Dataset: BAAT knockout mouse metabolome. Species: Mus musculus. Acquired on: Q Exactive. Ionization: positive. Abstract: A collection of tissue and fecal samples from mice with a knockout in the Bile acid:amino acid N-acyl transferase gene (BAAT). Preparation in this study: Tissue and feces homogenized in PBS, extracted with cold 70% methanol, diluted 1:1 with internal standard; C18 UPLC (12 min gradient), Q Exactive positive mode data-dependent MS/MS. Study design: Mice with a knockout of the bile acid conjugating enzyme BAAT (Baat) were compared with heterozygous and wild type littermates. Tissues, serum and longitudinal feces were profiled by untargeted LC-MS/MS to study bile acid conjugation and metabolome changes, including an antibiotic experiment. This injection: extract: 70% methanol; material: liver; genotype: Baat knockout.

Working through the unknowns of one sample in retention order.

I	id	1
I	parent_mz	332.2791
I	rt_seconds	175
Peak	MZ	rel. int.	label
1	55.0544	116	C4H7+
2	60.0810	197
3	69.0336	285	C4H5O+
4	69.0701	436	C5H9+
5	81.0701	285	C6H9+
6	85.0282	493	C4H5O2+
7	86.0968	126
8	93.0696	217	C7H9+
9	97.0649	114	C6H9O+
10	97.1012	158	C7H13+
11	111.0441	496	C6H7O2+
12	121.1008	532	C9H13+
13	129.0544	624	C6H9O3+
14	139.1116	644	C9H15O+
15	171.0665	136
16	203.1274	846	C10H19O4+
17	213.0757	755
18	259.1895	999	C14H27O4+ (loss of C4H11N)
END
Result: [M+NH4]+ of C18H34O4; probably Dibutyl sebacate, CCCCOC(=O)CCCCCCCCC(=O)OCCCC or a near isomer. Likely class: Fatty Acyls.
Structure candidates for C18H34O4 [M+NH4]+, most likely first: Dibutyl sebacate, CCCCOC(=O)CCCCCCCCC(=O)OCCCC: 31%; 1-O-butyl 10-O-(2-methylpropyl) decanedioate, CCCCOC(=O)CCCCCCCCC(=O)OCC(C)C: 8%; 10-octoxy-10-oxodecanoic acid, CCCCCCCCOC(=O)CCCCCCCCC(=O)O: 6%; something else: 55%

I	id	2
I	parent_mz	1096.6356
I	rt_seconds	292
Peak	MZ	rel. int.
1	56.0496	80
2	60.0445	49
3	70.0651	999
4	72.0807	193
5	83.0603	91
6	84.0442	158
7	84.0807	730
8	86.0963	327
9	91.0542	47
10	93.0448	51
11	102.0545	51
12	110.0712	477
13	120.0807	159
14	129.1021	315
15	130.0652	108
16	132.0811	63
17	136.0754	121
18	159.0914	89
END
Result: Low-mass fragments fit 159.0914 C10H11N2+, 136.0754 C8H10NO+, 132.0811 C9H10N+, 130.0652 C9H8N+, 129.1021 C6H13N2O+, 120.0807 C8H10N+, 110.0712 C5H8N3+, 102.0545 C4H8NO2+, 93.0448 C5H5N2+, 86.0963 C5H12N+, 84.0807 C5H10N+, 84.0442 C4H6NO+, 83.0603 C4H7N2+, 72.0807 C4H10N+, 70.0651 C4H8N+, 56.0496 C3H6N+.

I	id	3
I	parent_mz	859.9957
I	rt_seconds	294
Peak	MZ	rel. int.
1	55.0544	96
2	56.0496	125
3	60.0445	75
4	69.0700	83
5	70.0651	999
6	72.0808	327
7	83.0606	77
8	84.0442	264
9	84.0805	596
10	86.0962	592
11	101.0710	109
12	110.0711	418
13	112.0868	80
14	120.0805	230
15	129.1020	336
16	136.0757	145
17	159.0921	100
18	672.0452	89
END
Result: Low-mass fragments fit 159.0921 C10H11N2+, 136.0757 C8H10NO+, 129.1020 C6H13N2O+, 120.0805 C8H10N+, 112.0868 C5H10N3+, 110.0711 C5H8N3+, 101.0710 C4H9N2O+, 86.0962 C5H12N+, 84.0805 C5H10N+, 84.0442 C4H6NO+, 83.0606 C4H7N2+, 72.0808 C4H10N+, 70.0651 C4H8N+, 69.0700 C5H9+, 60.0445 C2H6NO+, 56.0496 C3H6N+, 55.0544 C4H7+.

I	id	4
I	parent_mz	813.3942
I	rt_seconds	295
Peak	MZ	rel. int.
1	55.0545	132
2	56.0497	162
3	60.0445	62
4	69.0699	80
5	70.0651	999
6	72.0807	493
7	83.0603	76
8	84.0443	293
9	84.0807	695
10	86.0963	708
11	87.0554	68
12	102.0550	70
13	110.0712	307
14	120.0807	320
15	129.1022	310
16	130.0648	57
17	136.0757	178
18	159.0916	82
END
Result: Low-mass fragments fit 159.0916 C10H11N2+, 136.0757 C8H10NO+, 130.0648 C9H8N+, 129.1022 C6H13N2O+, 120.0807 C8H10N+, 110.0712 C5H8N3+, 102.0550 C4H8NO2+, 87.0554 C3H7N2O+, 86.0963 C5H12N+, 84.0807 C5H10N+, 84.0443 C4H6NO+, 83.0603 C4H7N2+, 72.0807 C4H10N+, 70.0651 C4H8N+, 69.0699 C5H9+, 60.0445 C2H6NO+, 56.0497 C3H6N+, 55.0545 C4H7+.

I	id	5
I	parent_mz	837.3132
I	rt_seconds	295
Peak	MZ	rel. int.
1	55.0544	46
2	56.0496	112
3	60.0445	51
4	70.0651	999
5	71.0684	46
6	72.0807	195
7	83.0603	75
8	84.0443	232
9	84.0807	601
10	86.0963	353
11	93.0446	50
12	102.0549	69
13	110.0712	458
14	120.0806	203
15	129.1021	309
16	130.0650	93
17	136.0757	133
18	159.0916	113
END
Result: Low-mass fragments fit 159.0916 C10H11N2+, 136.0757 C8H10NO+, 130.0650 C9H8N+, 129.1021 C6H13N2O+, 120.0806 C8H10N+, 110.0712 C5H8N3+, 102.0549 C4H8NO2+, 93.0446 C5H5N2+, 86.0963 C5H12N+, 84.0807 C5H10N+, 84.0443 C4H6NO+, 83.0603 C4H7N2+, 72.0807 C4H10N+, 70.0651 C4H8N+, 60.0445 C2H6NO+, 56.0496 C3H6N+.

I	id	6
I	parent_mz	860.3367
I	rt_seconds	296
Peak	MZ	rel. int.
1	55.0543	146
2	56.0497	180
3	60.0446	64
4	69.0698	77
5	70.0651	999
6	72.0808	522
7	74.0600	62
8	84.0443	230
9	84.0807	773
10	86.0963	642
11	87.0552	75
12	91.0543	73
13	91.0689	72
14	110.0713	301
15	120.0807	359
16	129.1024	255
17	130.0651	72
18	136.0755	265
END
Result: Low-mass fragments fit 136.0755 C8H10NO+, 130.0651 C9H8N+, 129.1024 C6H13N2O+, 120.0807 C8H10N+, 110.0713 C5H8N3+, 91.0543 C7H7+, 87.0552 C3H7N2O+, 86.0963 C5H12N+, 84.0807 C5H10N+, 84.0443 C4H6NO+, 74.0600 C3H8NO+, 72.0808 C4H10N+, 70.0651 C4H8N+, 69.0698 C5H9+, 60.0446 C2H6NO+, 56.0497 C3H6N+, 55.0543 C4H7+.

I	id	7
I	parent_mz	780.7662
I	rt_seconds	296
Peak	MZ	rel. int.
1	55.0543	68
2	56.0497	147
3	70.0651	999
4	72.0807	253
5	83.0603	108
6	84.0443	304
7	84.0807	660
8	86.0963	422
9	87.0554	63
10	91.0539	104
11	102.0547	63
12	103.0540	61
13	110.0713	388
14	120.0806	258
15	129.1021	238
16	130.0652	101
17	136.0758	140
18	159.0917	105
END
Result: Low-mass fragments fit 159.0917 C10H11N2+, 136.0758 C8H10NO+, 130.0652 C9H8N+, 129.1021 C6H13N2O+, 120.0806 C8H10N+, 110.0713 C5H8N3+, 103.0540 C8H7+, 102.0547 C4H8NO2+, 91.0539 C7H7+, 87.0554 C3H7N2O+, 86.0963 C5H12N+, 84.0807 C5H10N+, 84.0443 C4H6NO+, 83.0603 C4H7N2+, 72.0807 C4H10N+, 70.0651 C4H8N+, 56.0497 C3H6N+, 55.0543 C4H7+.

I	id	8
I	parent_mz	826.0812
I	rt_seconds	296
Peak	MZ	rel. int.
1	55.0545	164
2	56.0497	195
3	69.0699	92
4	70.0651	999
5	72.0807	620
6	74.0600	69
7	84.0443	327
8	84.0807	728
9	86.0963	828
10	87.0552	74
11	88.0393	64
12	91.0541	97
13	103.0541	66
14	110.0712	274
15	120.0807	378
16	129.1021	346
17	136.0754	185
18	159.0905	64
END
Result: Low-mass fragments fit 136.0754 C8H10NO+, 129.1021 C6H13N2O+, 120.0807 C8H10N+, 110.0712 C5H8N3+, 103.0541 C8H7+, 91.0541 C7H7+, 88.0393 C3H6NO2+, 87.0552 C3H7N2O+, 86.0963 C5H12N+, 84.0807 C5H10N+, 84.0443 C4H6NO+, 74.0600 C3H8NO+, 72.0807 C4H10N+, 70.0651 C4H8N+, 69.0699 C5H9+, 56.0497 C3H6N+, 55.0545 C4H7+.
